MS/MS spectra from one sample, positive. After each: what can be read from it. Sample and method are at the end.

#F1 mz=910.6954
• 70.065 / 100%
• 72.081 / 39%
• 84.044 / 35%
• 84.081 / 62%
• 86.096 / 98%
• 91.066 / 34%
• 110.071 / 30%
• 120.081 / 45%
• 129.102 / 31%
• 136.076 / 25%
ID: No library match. No confident formula. By mass alone: 136.076 C8H10NO+, 110.071 C5H8N3+, 86.096 C5H12N+, 84.081 C5H10N+, 84.044 C4H6NO+, 72.081 C4H10N+, 70.065 C4H8N+. RT = 5.4 min

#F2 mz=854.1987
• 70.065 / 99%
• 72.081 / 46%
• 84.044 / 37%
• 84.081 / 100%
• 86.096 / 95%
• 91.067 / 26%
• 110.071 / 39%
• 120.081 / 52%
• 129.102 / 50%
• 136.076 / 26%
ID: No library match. No confident formula. By mass alone: 136.076 C8H10NO+, 110.071 C5H8N3+, 86.096 C5H12N+, 84.081 C5H10N+, 84.044 C4H6NO+, 72.081 C4H10N+, 70.065 C4H8N+. RT = 5.3 min

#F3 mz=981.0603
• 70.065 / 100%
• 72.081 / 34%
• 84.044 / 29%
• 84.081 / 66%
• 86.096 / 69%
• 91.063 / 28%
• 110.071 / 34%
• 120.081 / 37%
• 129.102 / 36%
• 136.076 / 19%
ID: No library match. No confident formula. By mass alone: 136.076 C8H10NO+, 110.071 C5H8N3+, 86.096 C5H12N+, 84.081 C5H10N+, 84.044 C4H6NO+, 72.081 C4H10N+, 70.065 C4H8N+. RT = 5.3 min

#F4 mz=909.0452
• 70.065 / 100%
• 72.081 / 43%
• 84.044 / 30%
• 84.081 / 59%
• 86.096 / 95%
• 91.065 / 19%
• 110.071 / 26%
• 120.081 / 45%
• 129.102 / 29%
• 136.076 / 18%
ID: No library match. No confident formula. By mass alone: 136.076 C8H10NO+, 110.071 C5H8N3+, 86.096 C5H12N+, 84.081 C5H10N+, 84.044 C4H6NO+, 72.081 C4H10N+, 70.065 C4H8N+. RT = 5.3 min

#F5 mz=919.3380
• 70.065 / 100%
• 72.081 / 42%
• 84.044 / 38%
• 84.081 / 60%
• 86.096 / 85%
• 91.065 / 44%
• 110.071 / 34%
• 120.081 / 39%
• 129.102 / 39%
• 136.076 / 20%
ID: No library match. No confident formula. By mass alone: 136.076 C8H10NO+, 110.071 C5H8N3+, 86.096 C5H12N+, 84.081 C5H10N+, 84.044 C4H6NO+, 72.081 C4H10N+, 70.065 C4H8N+. RT = 5.3 min

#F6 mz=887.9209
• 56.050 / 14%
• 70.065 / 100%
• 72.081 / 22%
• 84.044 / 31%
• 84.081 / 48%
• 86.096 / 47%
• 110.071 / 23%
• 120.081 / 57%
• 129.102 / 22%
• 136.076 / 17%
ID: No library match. No confident formula. By mass alone: 136.076 C8H10NO+, 110.071 C5H8N3+, 86.096 C5H12N+, 84.081 C5H10N+, 84.044 C4H6NO+, 72.081 C4H10N+, 70.065 C4H8N+, 56.050 C3H6N+. RT = 5.3 min

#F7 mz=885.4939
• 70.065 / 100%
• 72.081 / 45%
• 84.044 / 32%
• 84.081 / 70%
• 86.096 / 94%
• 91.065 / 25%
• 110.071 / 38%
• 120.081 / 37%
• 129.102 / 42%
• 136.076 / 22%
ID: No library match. No confident formula. By mass alone: 136.076 C8H10NO+, 110.071 C5H8N3+, 86.096 C5H12N+, 84.081 C5H10N+, 84.044 C4H6NO+, 72.081 C4H10N+, 70.065 C4H8N+. RT = 5.3 min

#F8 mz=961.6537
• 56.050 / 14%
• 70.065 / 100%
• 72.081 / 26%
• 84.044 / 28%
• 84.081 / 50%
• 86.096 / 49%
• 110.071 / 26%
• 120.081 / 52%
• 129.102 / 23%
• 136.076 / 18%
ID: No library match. No confident formula. By mass alone: 136.076 C8H10NO+, 110.071 C5H8N3+, 86.096 C5H12N+, 84.081 C5H10N+, 84.044 C4H6NO+, 72.081 C4H10N+, 70.065 C4H8N+, 56.050 C3H6N+. RT = 5.3 min

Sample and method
Sample origin: Mus musculus
MS platform: Q Exactive
Study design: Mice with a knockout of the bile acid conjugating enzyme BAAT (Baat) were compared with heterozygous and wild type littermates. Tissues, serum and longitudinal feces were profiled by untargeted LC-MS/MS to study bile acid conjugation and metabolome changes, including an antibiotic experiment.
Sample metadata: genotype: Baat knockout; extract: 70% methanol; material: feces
Title: BAAT knockout mouse metabolome
Tags: Mouse, bile acid, BAAT
Accession: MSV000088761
